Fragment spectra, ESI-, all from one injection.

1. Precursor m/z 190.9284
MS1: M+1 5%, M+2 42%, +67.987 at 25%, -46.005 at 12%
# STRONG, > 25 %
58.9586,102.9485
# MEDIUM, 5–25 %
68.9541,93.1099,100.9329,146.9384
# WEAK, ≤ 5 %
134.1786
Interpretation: Likely inorganic or metal-containing ion. Estimated probability 0.80. RT 181 s. Collision energy 35.

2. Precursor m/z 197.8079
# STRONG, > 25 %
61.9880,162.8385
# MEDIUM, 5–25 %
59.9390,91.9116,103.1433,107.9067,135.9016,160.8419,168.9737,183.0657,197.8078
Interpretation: Likely inorganic or metal-containing ion. Estimated probability 0.80. RT 180 s. Collision energy 35.

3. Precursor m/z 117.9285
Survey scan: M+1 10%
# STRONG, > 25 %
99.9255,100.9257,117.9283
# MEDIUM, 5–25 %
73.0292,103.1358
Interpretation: Likely inorganic or metal-containing ion. Estimated probability 0.80. RT 180 s. Collision energy 35.

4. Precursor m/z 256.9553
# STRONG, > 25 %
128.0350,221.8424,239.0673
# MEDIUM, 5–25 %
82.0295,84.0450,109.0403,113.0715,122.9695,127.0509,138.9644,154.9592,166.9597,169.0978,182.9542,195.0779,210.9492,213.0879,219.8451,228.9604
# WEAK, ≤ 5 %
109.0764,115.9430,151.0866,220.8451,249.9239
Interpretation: Likely inorganic or metal-containing ion. A better scan would help confirm this. Estimated probability 0.78. The spectrum may be mixed. RT 180 s. Collision energy 35.

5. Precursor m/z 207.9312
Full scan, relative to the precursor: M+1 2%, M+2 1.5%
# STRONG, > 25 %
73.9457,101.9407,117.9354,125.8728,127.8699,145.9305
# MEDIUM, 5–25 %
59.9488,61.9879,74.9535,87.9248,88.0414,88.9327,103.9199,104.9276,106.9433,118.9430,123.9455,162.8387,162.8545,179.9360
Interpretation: Likely inorganic or metal-containing ion. Estimated probability 0.80. RT 182 s. Collision energy 35.

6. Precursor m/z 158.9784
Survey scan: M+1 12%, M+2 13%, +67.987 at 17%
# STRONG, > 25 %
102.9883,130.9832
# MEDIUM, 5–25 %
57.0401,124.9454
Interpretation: Reads as magnesium adduct ion (MgC3H3O6-). A better scan would help confirm this. Estimated probability 0.84. RT 179 s. Collision energy 35.

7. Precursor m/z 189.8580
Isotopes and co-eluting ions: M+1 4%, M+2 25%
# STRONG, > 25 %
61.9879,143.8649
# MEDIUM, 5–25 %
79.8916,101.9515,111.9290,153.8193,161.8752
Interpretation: Likely inorganic or metal-containing ion. A better scan would help confirm this. Estimated probability 0.78. RT 180 s. Collision energy 35.

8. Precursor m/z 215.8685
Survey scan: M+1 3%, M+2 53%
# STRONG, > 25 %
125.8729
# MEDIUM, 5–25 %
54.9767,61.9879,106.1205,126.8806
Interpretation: Likely inorganic or metal-containing ion. A better scan would help confirm this. Estimated probability 0.78. RT 183 s. Collision energy 35.

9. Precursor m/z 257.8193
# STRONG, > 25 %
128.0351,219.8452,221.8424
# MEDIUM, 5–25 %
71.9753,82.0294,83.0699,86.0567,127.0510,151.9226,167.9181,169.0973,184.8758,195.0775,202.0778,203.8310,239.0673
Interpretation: Likely inorganic or metal-containing ion. A better scan would help confirm this. Estimated probability 0.78. The spectrum may be mixed. RT 181 s. Collision energy 35.

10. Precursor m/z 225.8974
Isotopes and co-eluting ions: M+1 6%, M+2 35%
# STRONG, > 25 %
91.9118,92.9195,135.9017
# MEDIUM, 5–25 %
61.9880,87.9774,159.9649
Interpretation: Likely inorganic or metal-containing ion. Estimated probability 0.80. RT 183 s. Collision energy 35.

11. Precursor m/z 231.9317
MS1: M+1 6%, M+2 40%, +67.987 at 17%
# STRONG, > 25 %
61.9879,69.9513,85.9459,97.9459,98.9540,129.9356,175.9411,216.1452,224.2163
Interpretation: Likely inorganic or metal-containing ion. Estimated probability 0.80. RT 181 s. Collision energy 35.

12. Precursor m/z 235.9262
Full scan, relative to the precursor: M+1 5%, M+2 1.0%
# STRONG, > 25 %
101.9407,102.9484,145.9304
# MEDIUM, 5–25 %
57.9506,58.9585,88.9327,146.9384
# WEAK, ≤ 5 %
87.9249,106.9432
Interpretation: Likely inorganic or metal-containing ion. Estimated probability 0.80. RT 182 s. Collision energy 35.

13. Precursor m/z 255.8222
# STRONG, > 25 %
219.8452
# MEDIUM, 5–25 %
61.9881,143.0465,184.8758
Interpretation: Likely inorganic or metal-containing ion. A better scan would help confirm this. Estimated probability 0.78. RT 181 s. Collision energy 35.

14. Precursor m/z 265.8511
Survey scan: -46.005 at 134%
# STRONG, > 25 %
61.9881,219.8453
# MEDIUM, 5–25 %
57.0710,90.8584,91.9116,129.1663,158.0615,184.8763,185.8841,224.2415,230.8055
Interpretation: Likely inorganic or metal-containing ion. Estimated probability 0.80. RT 180 s. Collision energy 35.

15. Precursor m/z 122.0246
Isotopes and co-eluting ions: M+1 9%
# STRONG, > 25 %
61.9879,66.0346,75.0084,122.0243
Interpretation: Tentative composition C6H4NO2-. A better scan would help confirm this. Much of the strong signal is not assigned to this ion. RT 181 s. Collision energy 35.

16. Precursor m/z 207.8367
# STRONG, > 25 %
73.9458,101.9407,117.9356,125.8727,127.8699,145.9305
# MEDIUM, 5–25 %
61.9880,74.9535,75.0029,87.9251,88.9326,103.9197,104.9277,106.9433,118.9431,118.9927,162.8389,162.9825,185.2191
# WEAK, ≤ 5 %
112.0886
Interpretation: Likely inorganic or metal-containing ion. Estimated probability 0.80. The spectrum may be mixed. RT 179 s. Collision energy 35.

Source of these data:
Organism: Vibrio cholerae
Mass spectrometer: Thermo Fusion Orbitrap
Run details: material: bacterial cells; method: rp neg; strain: N16961 background; sample source: Bacterial origin; factor: mutanat
Project: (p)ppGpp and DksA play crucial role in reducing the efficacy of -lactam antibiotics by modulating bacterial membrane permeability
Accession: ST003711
